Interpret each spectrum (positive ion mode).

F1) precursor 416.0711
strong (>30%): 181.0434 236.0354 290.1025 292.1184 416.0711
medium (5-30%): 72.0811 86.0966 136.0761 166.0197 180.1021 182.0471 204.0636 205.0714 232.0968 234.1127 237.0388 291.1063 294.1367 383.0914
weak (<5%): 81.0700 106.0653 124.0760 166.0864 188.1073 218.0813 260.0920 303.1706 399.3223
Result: By mass alone: 136.0761 C8H10NO+, 86.0966 C5H12N+, 72.0811 C4H10N+. RT = 3.4 min

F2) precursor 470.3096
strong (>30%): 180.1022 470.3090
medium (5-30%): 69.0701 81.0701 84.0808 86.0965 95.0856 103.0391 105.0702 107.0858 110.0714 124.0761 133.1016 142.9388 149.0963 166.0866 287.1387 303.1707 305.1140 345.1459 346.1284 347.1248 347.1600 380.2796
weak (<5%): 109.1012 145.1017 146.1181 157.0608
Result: By mass alone: 157.0608 C6H9N2O3+, 149.0963 C10H13O+, 146.1181 C7H16NO2+, 145.1017 C11H13+, 133.1016 C10H13+, 124.0761 C7H10NO+, 110.0714 C5H8N3+, 109.1012 C8H13+, 107.0858 C8H11+, 105.0702 C8H9+, 103.0391 C4H7O3+, 95.0856 C7H11+, 86.0965 C5H12N+, 84.0808 C5H10N+, 81.0701 C6H9+, 69.0701 C5H9+. RT = 3.4 min

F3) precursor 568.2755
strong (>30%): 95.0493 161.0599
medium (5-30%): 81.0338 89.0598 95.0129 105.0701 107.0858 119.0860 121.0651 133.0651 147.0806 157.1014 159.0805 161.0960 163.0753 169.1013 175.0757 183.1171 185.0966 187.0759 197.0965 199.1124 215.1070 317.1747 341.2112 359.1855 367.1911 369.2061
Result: C28H42NO11+; most likely C28H38O11 as [M+NH4]+. No structure assigned. Estimated probability 0.73. RT = 3.5 min.
Fragment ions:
  81.0338 C5H5O+
  89.0598 C4H9O2+
  95.0129 C5H3O2+
  95.0493 C6H7O+
  105.0701 C8H9+
  107.0858 C8H11+
  119.0860 C9H11+
  121.0651 C8H9O+
  133.0651 C9H9O+
  147.0806 C10H11O+
  157.1014 C12H13+
  159.0805 C11H11O+
  161.0599 C10H9O2+
  161.0960 C11H13O+
  163.0753 C10H11O2+
  169.1013 C13H13+
  175.0757 C11H11O2+
  183.1171 C14H15+
  185.0966 C13H13O+
  187.0759 C12H11O2+
  197.0965 C14H13O+
  199.1124 C14H15O+
  215.1070 C14H15O2+
  317.1747 C19H25O4+
  341.2112 C22H29O3+
  359.1855 C21H27O5+
  369.2061 C23H29O4+

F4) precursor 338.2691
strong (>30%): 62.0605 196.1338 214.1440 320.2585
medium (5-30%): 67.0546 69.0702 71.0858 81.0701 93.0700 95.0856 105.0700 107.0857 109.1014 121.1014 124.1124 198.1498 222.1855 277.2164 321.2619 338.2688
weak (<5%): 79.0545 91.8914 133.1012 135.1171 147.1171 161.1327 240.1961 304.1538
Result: Tentatively the lipid NAE 18:3;O (C20H35NO3, [M+H]+). Estimated probability 0.70. RT = 3.5 min.
Fragment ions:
  62.0605 C2H8NO+
  67.0546 C5H7+
  69.0702 C5H9+
  71.0858 C5H11+
  81.0701 C6H9+
  93.0700 C7H9+
  95.0856 C7H11+
  105.0700 C8H9+
  107.0857 C8H11+
  109.1014 C8H13+
  121.1014 C9H13+
  124.1124 C8H14N+
  133.1012 C10H13+
  135.1171 C10H15+
  147.1171 C11H15+
  161.1327 C12H17+
  196.1338 C11H18NO2+
  198.1498 C11H20NO2+
  214.1440 C11H20NO3+
  222.1855 C14H24NO+
  240.1961 C14H26NO2+ (C6H10O lost)
  277.2164 C18H29O2+ (C2H7NO lost)
  320.2585 C20H34NO2+ (H2O lost)
  338.2688 C20H36NO3+ (precursor)

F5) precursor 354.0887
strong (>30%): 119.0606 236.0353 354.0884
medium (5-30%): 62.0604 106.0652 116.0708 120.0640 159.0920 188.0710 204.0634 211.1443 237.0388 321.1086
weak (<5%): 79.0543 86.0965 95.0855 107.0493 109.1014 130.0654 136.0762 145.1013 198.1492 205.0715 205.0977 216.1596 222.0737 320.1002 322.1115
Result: Likely Cc1c(OCC(F)(F)F)ccnc1CSc1nc2ccccc2[nH]1 (C16H14F3N3OS, [M+H]+). Class: Benzimidazoles. Estimated probability 0.79. RT = 3.5 min.
Possible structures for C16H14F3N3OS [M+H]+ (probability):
  Cc1c(OCC(F)(F)F)ccnc1CSc1nc2ccccc2[nH]1 79%
  not listed 21%
Fragment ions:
  62.0604 C2H8NO+
  106.0652 C7H8N+
  119.0606 C7H7N2+
  136.0762 C8H10NO+
  159.0920 C10H11N2+
  204.0634 C9H9F3NO+
  321.1086 C16H14F3N3O+•
  354.0884 C16H15F3N3OS+ (precursor)

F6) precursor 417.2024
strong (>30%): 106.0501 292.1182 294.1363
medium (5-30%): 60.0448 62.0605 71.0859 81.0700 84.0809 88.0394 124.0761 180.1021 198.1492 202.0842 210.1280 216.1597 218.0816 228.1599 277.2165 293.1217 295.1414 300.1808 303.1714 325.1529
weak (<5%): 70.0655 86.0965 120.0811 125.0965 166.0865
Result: Tentative formulas, best first: C22H29N2O6+ 0.70. If right, neutral C22H28N2O6, [M+H]+. Assuming C22H29N2O6+: peaks explained: 303.1714 C17H23N2O3+, 292.1182 C15H18NO5+, 228.1599 C12H22NO3+, 218.0816 C12H12NO3+, 216.1597 C11H22NO3+, 210.1280 C15H16N+, 198.1492 C11H20NO2+, 180.1021 C10H14NO2+, 166.0865 C9H12NO2+, 125.0965 C8H13O+, 124.0761 C7H10NO+, 120.0811 C8H10N+, 106.0501 C3H8NO3+, 88.0394 C3H6NO2+, 86.0965 C5H12N+, 84.0809 C5H10N+, 81.0700 C6H9+, 71.0859 C5H11+, 70.0655 C4H8N+, 62.0605 C2H8NO+, 60.0448 C2H6NO+. RT = 3.5 min

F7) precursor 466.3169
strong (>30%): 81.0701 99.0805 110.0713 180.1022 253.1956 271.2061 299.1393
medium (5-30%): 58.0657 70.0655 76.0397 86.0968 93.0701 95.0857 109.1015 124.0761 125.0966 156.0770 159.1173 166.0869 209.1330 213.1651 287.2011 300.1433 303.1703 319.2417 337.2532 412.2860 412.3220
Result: Tentative composition C26H44NO6+. Estimated probability 0.76. RT = 3.5 min.
Fragment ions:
  81.0701 C6H9+
  93.0701 C7H9+
  95.0857 C7H11+
  99.0805 C6H11O+
  109.1015 C8H13+
  125.0966 C8H13O+
  159.1173 C12H15+
  166.0869 C9H12NO2+
  180.1022 C10H14NO2+
  209.1330 C16H17+
  213.1651 C16H21+
  253.1956 C19H25+
  271.2061 C19H27O+
  287.2011 C19H27O2+
  319.2417 C24H31+
  337.2532 C24H33O+
  412.2860 C26H38NO3+ (3 H2O lost)

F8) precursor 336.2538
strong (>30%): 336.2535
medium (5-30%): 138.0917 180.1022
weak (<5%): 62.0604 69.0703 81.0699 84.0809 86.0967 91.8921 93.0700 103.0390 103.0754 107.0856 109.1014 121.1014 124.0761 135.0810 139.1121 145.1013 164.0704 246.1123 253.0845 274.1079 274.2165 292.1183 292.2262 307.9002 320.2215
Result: Tentative composition C20H34NO3+. Estimated probability 0.89. RT = 3.5 min.
Fragment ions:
  62.0604 C2H8NO+
  69.0703 C5H9+
  81.0699 C6H9+
  84.0809 C5H10N+
  86.0967 C5H12N+
  93.0700 C7H9+
  103.0390 C4H7O3+
  103.0754 C5H11O2+
  107.0856 C8H11+
  109.1014 C8H13+
  121.1014 C9H13+
  124.0761 C7H10NO+
  135.0810 C9H11O+
  138.0917 C8H12NO+
  139.1121 C9H15O+
  145.1013 C11H13+
  164.0704 C9H10NO2+
  180.1022 C10H14NO2+
  274.2165 C18H28NO+ (C2H6O2 lost)
  320.2215 C19H30NO3+ (CH4 lost)
  336.2535 C20H34NO3+ (precursor)

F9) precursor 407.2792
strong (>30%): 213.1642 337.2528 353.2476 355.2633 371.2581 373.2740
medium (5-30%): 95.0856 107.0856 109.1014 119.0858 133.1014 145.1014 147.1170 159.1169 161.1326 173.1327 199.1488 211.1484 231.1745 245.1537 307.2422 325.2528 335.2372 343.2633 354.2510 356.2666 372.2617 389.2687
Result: Ion formula C24H39O5+; adduct and structure open. Class: Steroids and steroid derivatives. Estimated probability 1.00. RT = 3.5 min.
Fragment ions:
  95.0856 C7H11+
  107.0856 C8H11+
  109.1014 C8H13+
  119.0858 C9H11+
  133.1014 C10H13+
  145.1014 C11H13+
  147.1170 C11H15+
  159.1169 C12H15+
  161.1326 C12H17+
  173.1327 C13H17+
  199.1488 C15H19+
  211.1484 C16H19+
  213.1642 C16H21+
  231.1745 C16H23O+
  245.1537 C16H21O2+
  307.2422 C23H31+
  325.2528 C23H33O+ (CH6O4 lost)
  335.2372 C24H31O+ (H8O4 lost)
  343.2633 C23H35O2+ (CH2O2 + H2O lost)
  353.2476 C24H33O2+ (3 H2O lost)
  371.2581 C24H35O3+ (2 H2O lost)
  389.2687 C24H37O4+ (H2O lost)

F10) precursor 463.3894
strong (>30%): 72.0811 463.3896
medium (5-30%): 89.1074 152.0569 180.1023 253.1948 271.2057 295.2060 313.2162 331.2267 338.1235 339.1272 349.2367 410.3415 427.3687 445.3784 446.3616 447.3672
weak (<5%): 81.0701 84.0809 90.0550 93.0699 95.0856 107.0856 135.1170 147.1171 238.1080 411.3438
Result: C28H51N2O3+; most likely C28H50N2O3 as [M+H]+. No structure assigned. Class: Steroids and steroid derivatives. Estimated probability 0.77. RT = 3.5 min.
Fragment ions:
  72.0811 C4H10N+
  81.0701 C6H9+
  84.0809 C5H10N+
  89.1074 C4H13N2+
  90.0550 C3H8NO2+
  93.0699 C7H9+
  95.0856 C7H11+
  107.0856 C8H11+
  135.1170 C10H15+
  147.1171 C11H15+
  180.1023 C10H14NO2+
  253.1948 C19H25+
  410.3415 C28H44NO+ (2 H2O + NH3 lost)
  427.3687 C28H47N2O+ (2 H2O lost)
  445.3784 C28H49N2O2+ (H2O lost)
  463.3896 C28H51N2O3+ (precursor)

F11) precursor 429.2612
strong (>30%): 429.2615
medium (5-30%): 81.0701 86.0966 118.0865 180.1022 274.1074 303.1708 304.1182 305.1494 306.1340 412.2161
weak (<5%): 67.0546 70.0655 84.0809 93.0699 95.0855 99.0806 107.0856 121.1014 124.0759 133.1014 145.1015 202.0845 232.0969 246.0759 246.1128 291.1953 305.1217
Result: By mass alone: 145.1015 C11H13+, 133.1014 C10H13+, 124.0759 C7H10NO+, 121.1014 C9H13+, 118.0865 C5H12NO2+, 107.0856 C8H11+, 99.0806 C6H11O+, 95.0855 C7H11+, 93.0699 C7H9+, 86.0966 C5H12N+, 84.0809 C5H10N+, 81.0701 C6H9+, 70.0655 C4H8N+, 67.0546 C5H7+. RT = 3.5 min

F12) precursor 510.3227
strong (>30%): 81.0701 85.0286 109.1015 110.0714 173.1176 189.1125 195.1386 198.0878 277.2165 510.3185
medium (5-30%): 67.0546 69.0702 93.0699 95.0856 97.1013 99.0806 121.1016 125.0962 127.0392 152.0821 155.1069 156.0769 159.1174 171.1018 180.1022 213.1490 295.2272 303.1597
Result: By mass alone: 173.1176 C9H17O3+, 171.1018 C9H15O3+, 159.1174 C12H15+, 156.0769 C6H10N3O2+, 155.1069 C9H15O2+, 152.0821 C7H10N3O+, 127.0392 C6H7O3+, 125.0962 C8H13O+, 121.1016 C9H13+, 110.0714 C5H8N3+, 109.1015 C8H13+, 99.0806 C6H11O+, 97.1013 C7H13+, 95.0856 C7H11+, 93.0699 C7H9+, 85.0286 C4H5O2+, 81.0701 C6H9+, 69.0702 C5H9+, 67.0546 C5H7+. RT = 3.6 min

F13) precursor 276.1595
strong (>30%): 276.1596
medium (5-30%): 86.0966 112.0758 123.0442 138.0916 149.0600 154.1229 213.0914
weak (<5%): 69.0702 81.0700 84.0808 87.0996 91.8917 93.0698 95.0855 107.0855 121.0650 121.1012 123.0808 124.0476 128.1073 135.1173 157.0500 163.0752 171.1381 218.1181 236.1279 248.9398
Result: C16H22NO3+; most likely C16H21NO3 as [M+H]+. No structure assigned. Estimated probability 0.88. RT = 3.6 min.
Possible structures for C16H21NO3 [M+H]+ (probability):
  O=C(C=CCCc1ccc(O)c(O)c1)N1CCCCC1 (in silico) 18%
  not listed 82%
Fragment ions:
  69.0702 C5H9+
  81.0700 C6H9+
  84.0808 C5H10N+
  86.0966 C5H12N+
  93.0698 C7H9+
  95.0855 C7H11+
  107.0855 C8H11+
  112.0758 C6H10NO+
  121.0650 C8H9O+
  121.1012 C9H13+
  123.0442 C7H7O2+
  123.0808 C8H11O+
  128.1073 C7H14NO+
  135.1173 C10H15+
  138.0916 C8H12NO+
  149.0600 C9H9O2+
  154.1229 C9H16NO+
  163.0752 C10H11O2+
  171.1381 C10H19O2+
  213.0914 C14H13O2+ (C2H9NO lost)
  218.1181 C13H16NO2+ (C3H6O lost)
  236.1279 C13H18NO3+ (C3H4 lost)
  276.1596 C16H22NO3+ (precursor)

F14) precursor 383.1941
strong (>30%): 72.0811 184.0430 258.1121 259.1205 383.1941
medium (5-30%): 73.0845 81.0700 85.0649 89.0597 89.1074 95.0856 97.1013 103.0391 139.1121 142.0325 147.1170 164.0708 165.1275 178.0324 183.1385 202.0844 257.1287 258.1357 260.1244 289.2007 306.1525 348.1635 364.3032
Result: By mass alone: 165.1275 C11H17O+, 147.1170 C11H15+, 139.1121 C9H15O+, 103.0391 C4H7O3+, 97.1013 C7H13+, 95.0856 C7H11+, 89.1074 C4H13N2+, 89.0597 C4H9O2+, 85.0649 C5H9O+, 81.0700 C6H9+, 72.0811 C4H10N+. RT = 3.6 min

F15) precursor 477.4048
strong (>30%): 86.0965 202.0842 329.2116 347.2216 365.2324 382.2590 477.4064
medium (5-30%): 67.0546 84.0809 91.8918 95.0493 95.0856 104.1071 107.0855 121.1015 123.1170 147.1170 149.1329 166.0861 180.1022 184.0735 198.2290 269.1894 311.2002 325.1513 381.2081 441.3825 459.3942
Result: Precursor loses H2O to 459.3942. By mass alone: 149.1329 C11H17+, 147.1170 C11H15+, 123.1170 C9H15+, 121.1015 C9H13+, 107.0855 C8H11+, 104.1071 C5H14NO+, 95.0856 C7H11+, 95.0493 C6H7O+, 86.0965 C5H12N+, 84.0809 C5H10N+, 67.0546 C5H7+. RT = 3.6 min

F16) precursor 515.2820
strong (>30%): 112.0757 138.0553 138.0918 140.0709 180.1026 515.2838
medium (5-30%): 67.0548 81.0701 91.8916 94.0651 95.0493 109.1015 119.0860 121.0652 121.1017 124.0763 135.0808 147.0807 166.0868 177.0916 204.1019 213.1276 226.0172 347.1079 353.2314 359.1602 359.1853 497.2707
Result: By mass alone: 166.0868 C9H12NO2+, 140.0709 C7H10NO2+, 138.0918 C8H12NO+, 138.0553 C7H8NO2+, 135.0808 C9H11O+, 124.0763 C7H10NO+, 121.1017 C9H13+, 121.0652 C8H9O+, 119.0860 C9H11+, 112.0757 C6H10NO+, 109.1015 C8H13+, 95.0493 C6H7O+, 94.0651 C6H8N+, 81.0701 C6H9+, 67.0548 C5H7+. RT = 3.6 min

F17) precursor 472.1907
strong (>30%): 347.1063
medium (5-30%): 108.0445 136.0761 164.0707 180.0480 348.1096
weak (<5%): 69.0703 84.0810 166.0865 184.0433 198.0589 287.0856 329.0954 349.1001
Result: By mass alone: 136.0761 C8H10NO+, 108.0445 C6H6NO+. RT = 3.6 min

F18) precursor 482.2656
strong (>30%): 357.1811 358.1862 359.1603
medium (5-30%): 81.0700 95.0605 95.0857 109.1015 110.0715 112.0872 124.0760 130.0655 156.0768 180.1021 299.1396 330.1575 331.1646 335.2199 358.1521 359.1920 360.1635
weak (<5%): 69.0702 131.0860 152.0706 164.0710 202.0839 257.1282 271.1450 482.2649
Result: By mass alone: 156.0768 C6H10N3O2+, 130.0655 C9H8N+, 124.0760 C7H10NO+, 112.0872 C5H10N3+, 110.0715 C5H8N3+, 109.1015 C8H13+, 95.0857 C7H11+, 95.0605 C5H7N2+, 81.0700 C6H9+. RT = 3.6 min

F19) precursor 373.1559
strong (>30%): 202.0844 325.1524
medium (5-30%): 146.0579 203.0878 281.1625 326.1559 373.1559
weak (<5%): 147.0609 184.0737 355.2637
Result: Precursor loses CH4S to 325.1524. Tentative formulas, best first: C18H26N2NaO3S+ 0.16. RT = 3.7 min

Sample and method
Source: Homo sapiens
Acquired on: Q Exactive
Study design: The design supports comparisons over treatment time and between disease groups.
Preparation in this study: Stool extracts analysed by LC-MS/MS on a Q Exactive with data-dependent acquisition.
Time: week 2
Material: feces
Clinical group: Crohn's disease
Data set: Untargeted Metabolomics Samples UCSD
